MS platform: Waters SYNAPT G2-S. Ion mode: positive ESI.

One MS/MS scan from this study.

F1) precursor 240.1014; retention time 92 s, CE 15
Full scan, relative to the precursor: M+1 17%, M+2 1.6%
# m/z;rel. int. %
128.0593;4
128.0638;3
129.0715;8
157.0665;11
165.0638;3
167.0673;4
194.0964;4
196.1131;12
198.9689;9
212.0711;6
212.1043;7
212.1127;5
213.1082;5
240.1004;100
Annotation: Losses from the precursor: C2H4 to 212.0711, CO2 to 196.1131, CH2O2 to 194.0964. No confident formula. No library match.
